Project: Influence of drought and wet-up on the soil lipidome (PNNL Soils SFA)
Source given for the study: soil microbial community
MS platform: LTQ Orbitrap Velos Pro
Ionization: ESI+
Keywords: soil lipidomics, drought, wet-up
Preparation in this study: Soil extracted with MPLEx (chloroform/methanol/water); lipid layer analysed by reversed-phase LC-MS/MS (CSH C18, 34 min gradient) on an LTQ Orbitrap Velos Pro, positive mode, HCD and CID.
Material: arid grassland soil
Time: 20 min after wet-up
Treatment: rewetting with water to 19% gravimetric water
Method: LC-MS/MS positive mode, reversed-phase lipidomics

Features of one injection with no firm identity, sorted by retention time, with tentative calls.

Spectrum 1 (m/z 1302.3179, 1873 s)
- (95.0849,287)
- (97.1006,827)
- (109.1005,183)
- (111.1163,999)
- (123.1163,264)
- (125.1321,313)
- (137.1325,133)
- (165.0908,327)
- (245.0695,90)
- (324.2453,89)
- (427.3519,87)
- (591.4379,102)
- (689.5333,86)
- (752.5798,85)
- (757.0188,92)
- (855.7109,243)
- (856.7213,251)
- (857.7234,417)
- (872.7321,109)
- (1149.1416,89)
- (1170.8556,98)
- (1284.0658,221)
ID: Small ions: 137.1325 C10H17+, 125.1321 C9H17+, 123.1163 C9H15+, 111.1163 C8H15+, 109.1005 C8H13+, 97.1006 C7H13+, 95.0849 C7H11+. No formula scored well. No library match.

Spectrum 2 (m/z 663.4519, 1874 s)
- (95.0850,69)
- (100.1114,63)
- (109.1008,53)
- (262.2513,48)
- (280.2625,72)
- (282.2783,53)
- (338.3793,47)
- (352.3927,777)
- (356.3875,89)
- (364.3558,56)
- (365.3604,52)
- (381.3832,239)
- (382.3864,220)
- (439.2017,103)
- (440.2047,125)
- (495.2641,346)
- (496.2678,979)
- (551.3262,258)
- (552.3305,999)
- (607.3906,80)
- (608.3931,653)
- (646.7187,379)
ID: Ion formula C42H64O4P+; adduct and structure open. Much of the strong signal is not assigned to this ion.

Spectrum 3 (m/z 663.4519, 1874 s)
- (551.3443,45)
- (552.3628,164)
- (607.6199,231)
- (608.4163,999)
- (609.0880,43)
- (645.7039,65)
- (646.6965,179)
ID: Ion formula C42H64O4P+; adduct and structure open. A better scan would help confirm this.

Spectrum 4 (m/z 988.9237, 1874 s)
- (549.5717,53)
- (577.5923,172) [C39H77O2+]
- (603.6342,360)
- (605.6683,150)
- (617.6550,84) [C43H85O+]
- (631.6620,174)
- (633.6991,108)
- (659.6972,131)
- (661.7203,334) [C46H93O+]
- (675.7401,129)
- (687.7454,136)
- (689.7485,999) [C48H97O+]
- (701.7318,52)
- (703.7355,104)
- (715.7642,345) [C50H99O+]
- (717.7598,101)
- (729.7632,46)
- (743.7382,91)
- (970.3674,39)
- (971.2327,101)
- (972.0110,262)
- (988.9221,327) [C63H122NO6+ precursor]
ID: Ion formula probably C63H122NO6+.

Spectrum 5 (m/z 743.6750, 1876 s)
- (95.0851,433) [C7H11+]
- (97.1005,229) [C7H13+]
- (109.1010,271) [C8H13+]
- (111.1159,192) [C8H15+]
- (121.1013,140) [C9H13+]
- (123.1160,167) [C9H15+]
- (137.1318,138) [C10H17+]
- (177.1607,106)
- (221.0477,310)
- (237.0423,201)
- (253.0403,105)
- (383.1822,135)
- (384.3258,762) [C26H42NO+]
- (386.3401,999) [C26H44NO+]
- (401.3502,169)
- (403.3692,208)
- (577.2347,144)
- (605.2356,953)
- (606.2281,113)
- (674.3053,339)
- (721.0224,116)
- (726.3325,156)
ID: Ion formula probably C49H88N2NaO+. A better scan would help confirm this.

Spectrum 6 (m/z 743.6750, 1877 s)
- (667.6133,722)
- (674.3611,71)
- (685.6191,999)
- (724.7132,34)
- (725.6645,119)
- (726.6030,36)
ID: Ion formula probably C49H88N2NaO+. A better scan would help confirm this.

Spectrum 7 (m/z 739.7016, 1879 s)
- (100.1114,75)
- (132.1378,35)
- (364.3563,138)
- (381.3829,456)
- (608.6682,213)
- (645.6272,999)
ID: Small ions: 100.1114 C6H14N+. Formula candidates: C49H91N2O2+, score 0.46. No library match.

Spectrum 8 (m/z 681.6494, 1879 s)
- (100.1116,130) [C6H14N+]
- (364.3567,212) [C24H46NO+]
- (381.3831,819) [C24H49N2O+]
- (645.6278,999) [C42H81N2O2+ (2 H2O lost)]
ID: [M+H]+ of C42H84N2O4; a weak lead is CCCCCCC(O)CCCCCCCCCCC(=O)NCCCCCCNC(=O)CCCCCCCCCCC(O)CCCCCC or something close to it. Likely class: Fatty Acyls.
Candidates for C42H84N2O4 [M+H]+, with the chance of each: CCCCCCC(O)CCCCCCCCCCC(=O)NCCCCCCNC(=O)CCCCCCCCCCC(O)CCCCCC, p=58%; other, p=42%

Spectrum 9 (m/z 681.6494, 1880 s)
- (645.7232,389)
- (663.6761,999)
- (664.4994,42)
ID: Ion formula C42H85N2O4+; adduct and structure open. A better scan would help confirm this. Much of the strong signal is not assigned to this ion.

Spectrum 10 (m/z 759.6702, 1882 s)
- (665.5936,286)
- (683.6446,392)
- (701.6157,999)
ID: Formula candidates: C44H92N2O5P+, score 0.14. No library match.

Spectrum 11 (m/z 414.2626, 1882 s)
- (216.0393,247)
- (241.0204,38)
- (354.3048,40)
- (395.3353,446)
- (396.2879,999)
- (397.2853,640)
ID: Ion formula C25H36NO4+; adduct and structure open. A better scan would help confirm this. Much of the strong signal is not assigned to this ion.

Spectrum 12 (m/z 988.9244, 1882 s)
- (603.5641,509)
- (631.5967,39)
- (661.6754,51)
- (675.7294,41)
- (689.6766,999) [C46H89O3+]
- (703.6824,31)
- (715.6512,52)
- (717.7119,43) [C48H93O3+]
- (971.9169,129) [C63H121NO5+•]
ID: Ion formula probably C63H122NO6+.

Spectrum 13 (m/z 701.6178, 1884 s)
- (355.2985,85) [C25H39O+]
- (367.2987,34)
- (384.3250,999) [C26H42NO+]
- (401.3513,388) [C26H45N2O+]
- (665.5959,56) [C44H77N2O2+ (2 H2O lost)]
ID: [M+H]+ of C44H80N2O4; a weak lead is CCCCCCC(O)CCCCCCCCCCC(=O)NCc1cccc(CNC(=O)CCCCCCCCCCC(O)CCCCCC)c1 or something close to it. Likely class: Fatty Acyls.
Candidates for C44H80N2O4 [M+H]+, with the chance of each: CCCCCCC(O)CCCCCCCCCCC(=O)NCc1cccc(CNC(=O)CCCCCCCCCCC(O)CCCCCC)c1, p=53%; other, p=47%

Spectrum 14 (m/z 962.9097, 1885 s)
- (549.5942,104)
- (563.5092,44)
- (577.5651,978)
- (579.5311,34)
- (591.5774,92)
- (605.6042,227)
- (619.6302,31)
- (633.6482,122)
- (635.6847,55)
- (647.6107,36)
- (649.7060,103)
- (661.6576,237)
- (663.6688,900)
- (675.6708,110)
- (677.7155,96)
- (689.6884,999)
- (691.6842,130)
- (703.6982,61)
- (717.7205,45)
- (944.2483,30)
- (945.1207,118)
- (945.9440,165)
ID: Ion formula probably C61H120NO6+.

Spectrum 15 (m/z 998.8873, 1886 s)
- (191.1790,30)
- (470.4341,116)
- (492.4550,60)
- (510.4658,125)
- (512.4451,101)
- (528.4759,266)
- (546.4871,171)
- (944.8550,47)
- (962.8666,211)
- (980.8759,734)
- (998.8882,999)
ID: Neutral losses: H2O to 980.8759, 2 H2O to 962.8666. No formula scored well. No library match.

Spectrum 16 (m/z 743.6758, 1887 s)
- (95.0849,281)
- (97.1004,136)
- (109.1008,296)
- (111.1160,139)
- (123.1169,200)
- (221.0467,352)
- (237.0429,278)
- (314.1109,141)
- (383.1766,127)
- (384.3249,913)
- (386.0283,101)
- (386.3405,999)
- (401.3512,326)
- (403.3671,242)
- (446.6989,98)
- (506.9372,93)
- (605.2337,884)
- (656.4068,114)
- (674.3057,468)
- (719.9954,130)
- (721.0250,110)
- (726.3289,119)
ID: Small ions: 123.1169 C9H15+, 111.1160 C8H15+, 109.1008 C8H13+, 97.1004 C7H13+, 95.0849 C7H11+. No formula scored well. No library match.

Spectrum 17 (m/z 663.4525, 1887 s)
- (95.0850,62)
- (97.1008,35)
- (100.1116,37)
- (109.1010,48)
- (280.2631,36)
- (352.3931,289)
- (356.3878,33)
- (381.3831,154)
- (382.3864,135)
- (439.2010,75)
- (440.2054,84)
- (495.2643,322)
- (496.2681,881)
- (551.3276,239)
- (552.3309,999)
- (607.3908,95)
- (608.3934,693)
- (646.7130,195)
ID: Ion formula C42H64O4P+; adduct and structure open.

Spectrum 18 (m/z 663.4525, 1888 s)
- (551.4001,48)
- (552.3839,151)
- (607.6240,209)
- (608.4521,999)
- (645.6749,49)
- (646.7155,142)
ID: Ion formula C42H64O4P+; adduct and structure open. A better scan would help confirm this. Much of the strong signal is not assigned to this ion.

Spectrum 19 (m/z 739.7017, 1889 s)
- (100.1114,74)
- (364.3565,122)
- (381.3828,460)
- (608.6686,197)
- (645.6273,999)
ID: Small ions: 100.1114 C6H14N+. Formula candidates: C49H91N2O2+, score 0.44. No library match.

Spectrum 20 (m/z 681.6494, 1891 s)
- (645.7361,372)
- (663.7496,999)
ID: Ion formula C42H85N2O4+; adduct and structure open. A better scan would help confirm this. Much of the strong signal is not assigned to this ion.

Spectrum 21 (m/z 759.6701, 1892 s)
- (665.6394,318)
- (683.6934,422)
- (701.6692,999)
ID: Formula candidates: C44H92N2O5P+, score 0.10. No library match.

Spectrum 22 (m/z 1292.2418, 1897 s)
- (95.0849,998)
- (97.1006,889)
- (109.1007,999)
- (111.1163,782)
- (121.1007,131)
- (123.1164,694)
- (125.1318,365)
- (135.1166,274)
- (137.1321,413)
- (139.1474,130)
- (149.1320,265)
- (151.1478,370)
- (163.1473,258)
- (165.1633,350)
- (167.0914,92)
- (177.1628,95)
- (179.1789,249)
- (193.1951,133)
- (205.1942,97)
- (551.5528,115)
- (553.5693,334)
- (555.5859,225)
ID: Small ions: 165.1633 C12H21+, 163.1473 C12H19+, 151.1478 C11H19+, 149.1320 C11H17+, 139.1474 C10H19+, 137.1321 C10H17+, 135.1166 C10H15+, 125.1318 C9H17+, 123.1164 C9H15+, 121.1007 C9H13+, 111.1163 C8H15+, 109.1007 C8H13+, 97.1006 C7H13+, 95.0849 C7H11+. No formula scored well. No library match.
